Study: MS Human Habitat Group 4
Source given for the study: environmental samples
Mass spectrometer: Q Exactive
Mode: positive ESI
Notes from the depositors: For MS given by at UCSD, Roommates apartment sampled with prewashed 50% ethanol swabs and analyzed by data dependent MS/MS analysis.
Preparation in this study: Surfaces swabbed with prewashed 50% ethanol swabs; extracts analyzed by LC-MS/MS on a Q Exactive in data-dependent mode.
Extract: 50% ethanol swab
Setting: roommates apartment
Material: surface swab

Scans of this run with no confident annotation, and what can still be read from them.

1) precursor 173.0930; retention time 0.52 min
84.0813(12) [C5H10N+ (loss of C2H3NO3)] 85.0653(2) 94.0654(3) 95.0495(5) [C6H7O+ (loss of CH6N2O2)] 97.0651(4) 99.0444(4) [C5H7O2+ (loss of C2H6N2O)] 100.1124(7) 111.0807(3) 112.0759(100) [C6H10NO+ (loss of CH3NO2)] 113.0599(5) [C6H9O2+ (loss of CH4N2O)] 113.0792(8) 115.0754(3) 121.9662(22) 127.0760(2) 128.1069(6) 128.1433(4) 130.0862(12) [C6H12NO2+ (loss of HNCO)] 138.0548(3) 139.0752(3) 149.9402(3)
Annotation: Ion C7H13N2O3+, likely [M+H]+ of C7H12N2O3; structure open. (p = 0.86)

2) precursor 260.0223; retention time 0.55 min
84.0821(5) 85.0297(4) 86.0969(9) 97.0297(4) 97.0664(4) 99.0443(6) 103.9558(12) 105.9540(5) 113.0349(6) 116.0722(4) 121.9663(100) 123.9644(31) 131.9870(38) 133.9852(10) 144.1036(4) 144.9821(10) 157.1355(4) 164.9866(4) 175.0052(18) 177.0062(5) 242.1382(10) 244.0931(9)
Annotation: Fragments with one fitting formula: 99.0443 C5H7O2+.

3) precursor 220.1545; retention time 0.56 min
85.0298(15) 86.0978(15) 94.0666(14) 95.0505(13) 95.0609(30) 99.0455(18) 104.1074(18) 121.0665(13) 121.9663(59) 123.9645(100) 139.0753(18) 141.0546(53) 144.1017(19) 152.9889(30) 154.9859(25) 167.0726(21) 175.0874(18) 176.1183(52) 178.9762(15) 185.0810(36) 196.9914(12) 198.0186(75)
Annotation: Ion formula probably C10H22NO4+. This ion alone may not settle the call. Some main peaks are unassigned, so the spectrum may be mixed.

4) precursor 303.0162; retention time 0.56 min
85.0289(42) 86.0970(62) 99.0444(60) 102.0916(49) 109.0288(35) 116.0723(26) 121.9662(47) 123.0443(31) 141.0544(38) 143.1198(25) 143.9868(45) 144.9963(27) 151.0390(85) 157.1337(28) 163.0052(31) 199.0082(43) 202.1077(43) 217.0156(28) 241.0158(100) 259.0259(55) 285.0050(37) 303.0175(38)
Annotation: Losses from the precursor: CO2 to 259.0259, C3H2O3 to 217.0156. Fragments with one fitting formula: 123.0443 C7H7O2+, 109.0288 C6H5O2+, 102.0916 C5H12NO+, 99.0444 C5H7O2+, 86.0970 C5H12N+, 85.0289 C4H5O2+. Often a marker: 86.0970 (leucine or isoleucine immonium); isomers are possible.

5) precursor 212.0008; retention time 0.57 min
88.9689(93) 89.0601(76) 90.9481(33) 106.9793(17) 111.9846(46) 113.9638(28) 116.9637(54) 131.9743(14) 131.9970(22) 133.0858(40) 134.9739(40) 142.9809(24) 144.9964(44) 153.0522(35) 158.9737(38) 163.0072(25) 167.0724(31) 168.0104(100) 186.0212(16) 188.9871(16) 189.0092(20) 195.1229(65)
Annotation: Probably not a sample metabolite as such: iron adduct ion, FeC7H10NO3+. A better scan would help confirm this. (p = 0.91)

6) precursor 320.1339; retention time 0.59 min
81.0346(2) 85.0289(25) [C4H5O2+] 86.0978(5) 97.0288(9) [C5H5O2+] 99.0455(6) 109.0286(51) [C6H5O2+] 110.0331(4) 121.9673(2) 125.0249(8) 127.0393(8) [C6H7O3+] 141.0545(100) [C7H9O3+] 142.0580(9) 145.0515(8) 157.0516(17) [C10H7NO+•] 158.0548(7) 173.1288(9) 215.0920(14) [C10H15O5+] 259.1152(21) 260.1188(8) 281.0245(2)
Annotation: Ion C13H22NO8+, likely [M+NH4]+ of C13H18O8; structure open. A better scan would help confirm this. (p = 0.91)

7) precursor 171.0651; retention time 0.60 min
79.0547(22) [C6H7+ (loss of C2H4O4)] 81.0704(37) [C6H9+ (loss of C2H2O4)] 83.0497(26) [C5H7O+ (loss of C3H4O3)] 89.0714(36) 95.0495(49) [C6H7O+ (loss of C2H4O3)] 97.0651(28) [C6H9O+ (loss of C2H2O3)] 99.0444(29) [C5H7O2+ (loss of C3H4O2)] 99.0819(15) 109.0650(28) [C7H9O+ (loss of CH2O3)] 111.0443(63) [C6H7O2+ (loss of C2H4O2)] 111.0806(24) 112.0759(47) 113.0599(15) [C6H9O2+ (loss of C2H2O2)] 125.0598(67) [C7H9O2+ (loss of CH2O2)] 125.9609(18) 130.9663(33) 139.0389(51) [C7H7O3+ (loss of CH4O)] 148.9769(100) 149.9403(23) 153.0181(19) 153.0908(30) 171.0642(15) [C8H11O4+ (precursor)]
Annotation: Ion C8H11O4+, likely [M+H]+ of C8H10O4; structure open. (p = 0.94)

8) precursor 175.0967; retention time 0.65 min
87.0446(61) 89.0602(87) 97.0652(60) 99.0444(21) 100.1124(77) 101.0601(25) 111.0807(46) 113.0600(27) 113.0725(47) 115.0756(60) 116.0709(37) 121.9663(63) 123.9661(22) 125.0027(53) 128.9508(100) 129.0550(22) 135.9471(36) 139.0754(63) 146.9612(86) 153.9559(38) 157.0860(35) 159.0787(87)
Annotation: The ion is C8H15O4+. A better scan would help confirm this. Some main peaks are unassigned, so the spectrum may be mixed.
